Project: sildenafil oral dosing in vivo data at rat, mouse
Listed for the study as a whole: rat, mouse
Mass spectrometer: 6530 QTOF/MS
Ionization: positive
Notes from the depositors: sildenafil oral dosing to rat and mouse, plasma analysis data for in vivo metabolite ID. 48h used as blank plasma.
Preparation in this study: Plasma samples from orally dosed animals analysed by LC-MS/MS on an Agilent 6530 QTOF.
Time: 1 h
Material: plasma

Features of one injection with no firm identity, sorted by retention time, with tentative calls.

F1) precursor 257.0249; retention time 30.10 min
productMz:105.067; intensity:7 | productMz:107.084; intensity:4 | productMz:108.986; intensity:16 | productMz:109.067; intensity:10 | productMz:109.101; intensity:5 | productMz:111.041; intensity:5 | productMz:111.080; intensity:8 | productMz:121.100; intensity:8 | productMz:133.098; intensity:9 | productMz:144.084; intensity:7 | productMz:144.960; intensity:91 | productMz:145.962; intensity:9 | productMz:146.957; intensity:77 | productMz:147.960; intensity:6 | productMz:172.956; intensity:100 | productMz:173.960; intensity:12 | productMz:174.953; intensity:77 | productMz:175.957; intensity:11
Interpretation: Reads as inorganic or metal-containing ion. (p = 0.80)

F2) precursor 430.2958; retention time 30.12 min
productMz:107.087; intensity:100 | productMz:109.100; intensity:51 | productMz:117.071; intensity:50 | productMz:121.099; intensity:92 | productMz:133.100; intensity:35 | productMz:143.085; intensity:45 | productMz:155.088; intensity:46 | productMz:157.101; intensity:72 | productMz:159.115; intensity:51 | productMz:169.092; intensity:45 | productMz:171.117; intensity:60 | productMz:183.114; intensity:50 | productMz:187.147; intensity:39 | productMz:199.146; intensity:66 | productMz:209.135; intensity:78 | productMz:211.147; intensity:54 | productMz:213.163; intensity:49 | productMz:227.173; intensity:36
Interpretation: Ion formula probably C26H40NO4+. Some main peaks are unassigned, so the spectrum may be mixed.

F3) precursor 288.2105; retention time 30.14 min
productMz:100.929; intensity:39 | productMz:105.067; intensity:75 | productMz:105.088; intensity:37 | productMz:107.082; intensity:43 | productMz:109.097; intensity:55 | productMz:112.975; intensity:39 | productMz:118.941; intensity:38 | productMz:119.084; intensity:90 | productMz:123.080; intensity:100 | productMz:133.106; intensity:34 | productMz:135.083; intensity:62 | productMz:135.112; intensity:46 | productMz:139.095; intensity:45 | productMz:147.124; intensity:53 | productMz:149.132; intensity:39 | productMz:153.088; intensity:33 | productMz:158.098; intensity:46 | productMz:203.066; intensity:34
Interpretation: Small ions: 147.124 C5H15N4O+.

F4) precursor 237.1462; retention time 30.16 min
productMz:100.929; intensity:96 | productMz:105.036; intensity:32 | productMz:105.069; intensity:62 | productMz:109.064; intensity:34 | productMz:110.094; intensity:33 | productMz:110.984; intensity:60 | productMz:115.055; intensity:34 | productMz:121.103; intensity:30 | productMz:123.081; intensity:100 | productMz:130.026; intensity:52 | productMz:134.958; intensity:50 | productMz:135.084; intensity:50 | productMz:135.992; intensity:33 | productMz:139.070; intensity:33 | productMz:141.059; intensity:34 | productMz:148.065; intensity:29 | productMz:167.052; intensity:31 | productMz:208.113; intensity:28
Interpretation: No confident match or formula.

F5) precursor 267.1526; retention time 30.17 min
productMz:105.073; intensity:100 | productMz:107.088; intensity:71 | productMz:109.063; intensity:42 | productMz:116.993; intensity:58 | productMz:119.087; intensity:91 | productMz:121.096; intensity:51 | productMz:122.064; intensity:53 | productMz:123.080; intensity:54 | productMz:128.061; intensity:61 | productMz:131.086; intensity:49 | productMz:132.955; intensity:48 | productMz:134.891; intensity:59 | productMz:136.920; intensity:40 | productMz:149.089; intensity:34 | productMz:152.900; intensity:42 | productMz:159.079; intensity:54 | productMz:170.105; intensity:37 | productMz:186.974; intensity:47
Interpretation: Small ions: 131.086 C10H11+, 119.087 C9H11+.

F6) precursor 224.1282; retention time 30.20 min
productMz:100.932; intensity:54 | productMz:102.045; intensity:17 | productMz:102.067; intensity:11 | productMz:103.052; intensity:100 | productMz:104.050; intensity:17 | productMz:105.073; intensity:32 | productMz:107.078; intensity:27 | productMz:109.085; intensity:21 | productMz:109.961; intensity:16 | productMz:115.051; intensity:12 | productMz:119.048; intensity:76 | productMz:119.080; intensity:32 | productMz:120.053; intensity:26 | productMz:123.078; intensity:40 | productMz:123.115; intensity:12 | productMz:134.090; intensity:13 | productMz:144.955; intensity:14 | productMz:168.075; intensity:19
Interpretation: Ion formula probably C12H18NO3+. Some main peaks are unassigned, so the spectrum may be mixed.

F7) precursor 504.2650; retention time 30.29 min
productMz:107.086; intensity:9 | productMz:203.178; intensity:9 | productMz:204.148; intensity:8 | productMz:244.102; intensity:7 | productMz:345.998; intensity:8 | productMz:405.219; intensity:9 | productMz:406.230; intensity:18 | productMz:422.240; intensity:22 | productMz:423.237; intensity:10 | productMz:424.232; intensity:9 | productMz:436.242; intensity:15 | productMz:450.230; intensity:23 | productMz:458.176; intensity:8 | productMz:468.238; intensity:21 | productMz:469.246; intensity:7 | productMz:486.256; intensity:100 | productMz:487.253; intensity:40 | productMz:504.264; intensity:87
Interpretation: Precursor loses H2O to 486.256. Small ions: 107.086 C8H11+.

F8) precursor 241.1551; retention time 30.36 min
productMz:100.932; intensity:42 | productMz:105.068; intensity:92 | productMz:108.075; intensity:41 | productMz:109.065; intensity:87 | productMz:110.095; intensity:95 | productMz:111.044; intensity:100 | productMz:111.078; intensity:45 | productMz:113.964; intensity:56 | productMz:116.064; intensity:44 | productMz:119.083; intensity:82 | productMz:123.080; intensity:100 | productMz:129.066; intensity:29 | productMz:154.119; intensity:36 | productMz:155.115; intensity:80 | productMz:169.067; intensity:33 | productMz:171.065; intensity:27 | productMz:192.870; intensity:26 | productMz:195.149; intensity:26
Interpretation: Ion formula probably C12H21N2O3+. Some main peaks are unassigned, so the spectrum may be mixed.

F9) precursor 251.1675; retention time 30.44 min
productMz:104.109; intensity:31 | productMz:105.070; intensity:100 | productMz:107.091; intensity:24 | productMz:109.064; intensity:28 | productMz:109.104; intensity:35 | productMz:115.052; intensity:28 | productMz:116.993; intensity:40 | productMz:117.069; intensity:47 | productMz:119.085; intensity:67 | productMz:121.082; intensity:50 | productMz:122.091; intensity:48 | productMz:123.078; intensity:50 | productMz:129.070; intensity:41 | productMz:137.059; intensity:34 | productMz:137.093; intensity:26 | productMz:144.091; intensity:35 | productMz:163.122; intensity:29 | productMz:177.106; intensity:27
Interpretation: Unassigned.

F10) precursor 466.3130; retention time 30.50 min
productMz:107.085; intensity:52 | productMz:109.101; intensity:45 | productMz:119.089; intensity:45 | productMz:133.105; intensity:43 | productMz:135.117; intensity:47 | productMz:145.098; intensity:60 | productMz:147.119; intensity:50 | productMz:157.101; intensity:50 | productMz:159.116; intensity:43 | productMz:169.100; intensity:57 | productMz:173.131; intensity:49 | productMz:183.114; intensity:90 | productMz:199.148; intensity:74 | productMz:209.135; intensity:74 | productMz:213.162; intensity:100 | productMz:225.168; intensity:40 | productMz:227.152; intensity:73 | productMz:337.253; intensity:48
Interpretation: Small ions: 157.101 C12H13+, 135.117 C10H15+, 109.101 C8H13+.

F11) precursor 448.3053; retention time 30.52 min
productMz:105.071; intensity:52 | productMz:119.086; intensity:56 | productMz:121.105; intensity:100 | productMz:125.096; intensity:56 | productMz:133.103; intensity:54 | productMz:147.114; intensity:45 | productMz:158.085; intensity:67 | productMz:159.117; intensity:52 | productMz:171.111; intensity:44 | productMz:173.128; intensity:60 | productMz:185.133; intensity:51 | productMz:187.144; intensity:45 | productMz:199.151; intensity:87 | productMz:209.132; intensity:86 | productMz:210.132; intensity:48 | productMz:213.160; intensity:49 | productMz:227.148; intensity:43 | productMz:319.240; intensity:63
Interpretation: Ion formula C26H42NO5+; adduct and structure open. Some main peaks are unassigned, so the spectrum may be mixed.

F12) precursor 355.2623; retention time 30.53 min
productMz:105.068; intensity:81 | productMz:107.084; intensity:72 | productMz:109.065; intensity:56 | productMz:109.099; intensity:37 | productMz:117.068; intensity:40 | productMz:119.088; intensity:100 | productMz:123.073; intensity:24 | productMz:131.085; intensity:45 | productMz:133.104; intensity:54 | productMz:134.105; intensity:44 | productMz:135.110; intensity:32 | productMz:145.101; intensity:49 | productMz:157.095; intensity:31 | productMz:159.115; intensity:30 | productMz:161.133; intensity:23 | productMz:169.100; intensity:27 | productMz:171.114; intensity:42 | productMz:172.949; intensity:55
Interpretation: Ion formula probably C24H35O2+. Some main peaks are unassigned, so the spectrum may be mixed.

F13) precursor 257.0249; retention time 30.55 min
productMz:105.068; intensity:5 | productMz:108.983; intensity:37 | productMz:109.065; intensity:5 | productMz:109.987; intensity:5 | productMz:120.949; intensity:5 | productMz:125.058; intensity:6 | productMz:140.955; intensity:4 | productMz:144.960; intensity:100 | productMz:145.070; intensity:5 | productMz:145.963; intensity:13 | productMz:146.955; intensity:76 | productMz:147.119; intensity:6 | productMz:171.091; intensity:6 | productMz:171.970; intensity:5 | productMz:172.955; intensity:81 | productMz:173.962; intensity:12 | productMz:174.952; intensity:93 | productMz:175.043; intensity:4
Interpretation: Reads as inorganic or metal-containing ion. (p = 0.80)

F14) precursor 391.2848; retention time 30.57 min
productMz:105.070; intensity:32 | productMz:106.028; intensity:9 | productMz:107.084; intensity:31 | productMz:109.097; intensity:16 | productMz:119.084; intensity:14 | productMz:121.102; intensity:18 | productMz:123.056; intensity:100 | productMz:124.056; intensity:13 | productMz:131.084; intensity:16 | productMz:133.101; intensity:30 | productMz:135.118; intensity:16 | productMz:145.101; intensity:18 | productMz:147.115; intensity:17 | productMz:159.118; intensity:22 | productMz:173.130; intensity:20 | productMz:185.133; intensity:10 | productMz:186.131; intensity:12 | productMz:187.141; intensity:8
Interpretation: Ion formula C24H39O4+; adduct and structure open. A better scan would help confirm this. Some main peaks are unassigned, so the spectrum may be mixed.

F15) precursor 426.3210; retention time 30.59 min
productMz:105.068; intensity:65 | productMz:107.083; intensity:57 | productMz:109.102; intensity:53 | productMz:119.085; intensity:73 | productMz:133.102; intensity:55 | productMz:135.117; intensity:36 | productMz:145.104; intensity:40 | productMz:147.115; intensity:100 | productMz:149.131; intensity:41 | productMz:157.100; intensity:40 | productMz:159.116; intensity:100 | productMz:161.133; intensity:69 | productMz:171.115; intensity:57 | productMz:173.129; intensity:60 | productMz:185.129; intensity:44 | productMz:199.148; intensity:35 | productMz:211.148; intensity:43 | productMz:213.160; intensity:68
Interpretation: Ion formula C24H44NO5+; adduct and structure open. Some main peaks are unassigned, so the spectrum may be mixed.

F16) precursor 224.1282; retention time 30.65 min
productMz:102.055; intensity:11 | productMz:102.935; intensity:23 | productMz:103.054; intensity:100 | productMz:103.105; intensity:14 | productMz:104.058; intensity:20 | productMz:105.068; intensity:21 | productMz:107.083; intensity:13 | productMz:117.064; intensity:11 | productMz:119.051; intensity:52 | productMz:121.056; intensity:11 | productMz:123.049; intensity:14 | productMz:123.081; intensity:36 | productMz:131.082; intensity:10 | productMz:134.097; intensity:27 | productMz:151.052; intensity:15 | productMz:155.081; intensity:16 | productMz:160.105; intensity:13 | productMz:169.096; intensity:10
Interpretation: Ion formula probably C12H18NO3+. Some main peaks are unassigned, so the spectrum may be mixed.

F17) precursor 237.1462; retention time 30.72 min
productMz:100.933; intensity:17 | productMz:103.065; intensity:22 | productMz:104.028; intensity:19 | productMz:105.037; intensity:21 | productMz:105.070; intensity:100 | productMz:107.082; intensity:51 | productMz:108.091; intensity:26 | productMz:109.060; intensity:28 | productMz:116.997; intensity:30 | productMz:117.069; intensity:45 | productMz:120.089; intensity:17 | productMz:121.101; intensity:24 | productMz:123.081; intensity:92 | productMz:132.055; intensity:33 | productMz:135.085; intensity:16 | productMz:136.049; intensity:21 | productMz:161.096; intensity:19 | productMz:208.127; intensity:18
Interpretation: Ion formula probably C12H22NaO3+. This spectrum alone may not be enough to confirm it.

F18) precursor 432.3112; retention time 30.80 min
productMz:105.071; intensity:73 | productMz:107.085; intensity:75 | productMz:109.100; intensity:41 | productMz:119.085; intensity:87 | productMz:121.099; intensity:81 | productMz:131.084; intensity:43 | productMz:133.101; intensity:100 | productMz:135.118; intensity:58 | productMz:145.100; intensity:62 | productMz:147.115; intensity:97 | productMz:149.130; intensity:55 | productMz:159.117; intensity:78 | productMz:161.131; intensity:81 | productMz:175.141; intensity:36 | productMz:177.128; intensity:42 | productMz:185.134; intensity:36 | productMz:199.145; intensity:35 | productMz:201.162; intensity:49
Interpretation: Ion formula C26H42NO4+; adduct and structure open. A better scan would help confirm this.

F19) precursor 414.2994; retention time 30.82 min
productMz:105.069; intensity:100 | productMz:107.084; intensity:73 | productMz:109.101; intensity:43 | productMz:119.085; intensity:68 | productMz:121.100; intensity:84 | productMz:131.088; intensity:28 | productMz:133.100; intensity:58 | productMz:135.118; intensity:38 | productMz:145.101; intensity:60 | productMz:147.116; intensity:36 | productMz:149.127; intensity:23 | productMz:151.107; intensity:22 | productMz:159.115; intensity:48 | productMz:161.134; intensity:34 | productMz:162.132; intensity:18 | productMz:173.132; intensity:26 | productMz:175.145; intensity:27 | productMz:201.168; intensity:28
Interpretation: Ion formula C26H40NO3+; adduct and structure open.

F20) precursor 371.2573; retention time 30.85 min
productMz:105.070; intensity:82; id:C8H9+ | productMz:107.085; intensity:85; id:C8H11+ | productMz:109.101; intensity:33; id:C8H13+ | productMz:117.069; intensity:27; id:C9H9+ | productMz:119.085; intensity:70; id:C9H11+ | productMz:121.101; intensity:46; id:C9H13+ | productMz:131.084; intensity:55 | productMz:133.100; intensity:62; id:C10H13+ | productMz:135.116; intensity:47; id:C10H15+ | productMz:143.083; intensity:23 | productMz:145.100; intensity:58 | productMz:147.117; intensity:54; id:C11H15+ | productMz:157.101; intensity:36; id:C12H13+ | productMz:159.115; intensity:100 | productMz:161.131; intensity:38 | productMz:171.117; intensity:25; id:C13H15+ | productMz:173.131; intensity:28 | productMz:185.132; intensity:29; id:C14H17+
Interpretation: Ion formula probably C24H35O3+. (p = 0.80)

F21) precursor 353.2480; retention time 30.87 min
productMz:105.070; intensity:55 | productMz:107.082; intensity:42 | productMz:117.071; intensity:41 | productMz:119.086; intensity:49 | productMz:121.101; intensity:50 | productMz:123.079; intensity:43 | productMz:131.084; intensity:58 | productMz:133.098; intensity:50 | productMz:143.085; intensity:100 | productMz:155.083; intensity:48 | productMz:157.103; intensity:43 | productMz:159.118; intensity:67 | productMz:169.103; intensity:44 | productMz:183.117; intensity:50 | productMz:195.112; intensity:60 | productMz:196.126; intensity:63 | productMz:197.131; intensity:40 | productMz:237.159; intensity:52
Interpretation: Ion formula C24H33O2+; adduct and structure open. Some main peaks are unassigned, so the spectrum may be mixed.

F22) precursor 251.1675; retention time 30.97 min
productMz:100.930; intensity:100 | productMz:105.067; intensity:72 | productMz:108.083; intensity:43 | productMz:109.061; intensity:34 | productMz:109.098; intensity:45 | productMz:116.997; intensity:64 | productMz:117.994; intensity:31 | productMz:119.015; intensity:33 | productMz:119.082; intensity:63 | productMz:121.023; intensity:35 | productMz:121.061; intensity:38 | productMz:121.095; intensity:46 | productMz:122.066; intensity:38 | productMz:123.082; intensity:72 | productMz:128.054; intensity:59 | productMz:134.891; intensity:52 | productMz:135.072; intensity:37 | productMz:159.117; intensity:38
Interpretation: Unknown.

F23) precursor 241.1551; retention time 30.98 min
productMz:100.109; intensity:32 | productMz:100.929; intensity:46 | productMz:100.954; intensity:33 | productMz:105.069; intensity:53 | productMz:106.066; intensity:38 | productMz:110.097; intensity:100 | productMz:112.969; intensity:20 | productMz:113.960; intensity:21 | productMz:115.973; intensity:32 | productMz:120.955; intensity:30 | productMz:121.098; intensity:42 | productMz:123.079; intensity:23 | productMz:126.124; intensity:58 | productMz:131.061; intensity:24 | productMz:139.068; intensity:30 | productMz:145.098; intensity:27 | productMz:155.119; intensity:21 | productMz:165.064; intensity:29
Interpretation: Ion formula probably C12H21N2O3+. Some main peaks are unassigned, so the spectrum may be mixed.

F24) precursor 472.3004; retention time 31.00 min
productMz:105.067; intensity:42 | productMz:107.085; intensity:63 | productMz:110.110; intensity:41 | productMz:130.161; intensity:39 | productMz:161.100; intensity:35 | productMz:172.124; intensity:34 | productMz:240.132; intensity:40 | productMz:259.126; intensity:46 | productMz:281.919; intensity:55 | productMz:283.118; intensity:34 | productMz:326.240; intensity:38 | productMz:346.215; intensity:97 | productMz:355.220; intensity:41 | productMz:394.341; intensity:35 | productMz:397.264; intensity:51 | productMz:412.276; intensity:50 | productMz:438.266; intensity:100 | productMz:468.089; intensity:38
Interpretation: Small ions: 107.085 C8H11+.

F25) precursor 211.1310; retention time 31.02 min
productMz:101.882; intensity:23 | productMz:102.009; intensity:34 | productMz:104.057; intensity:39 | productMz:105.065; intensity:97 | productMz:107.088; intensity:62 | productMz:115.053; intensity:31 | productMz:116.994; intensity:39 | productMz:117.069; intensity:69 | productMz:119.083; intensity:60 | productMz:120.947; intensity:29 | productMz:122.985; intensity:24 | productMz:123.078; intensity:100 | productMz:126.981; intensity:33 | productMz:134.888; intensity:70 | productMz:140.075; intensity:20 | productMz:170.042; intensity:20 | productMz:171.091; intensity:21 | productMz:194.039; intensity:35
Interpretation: Unknown.
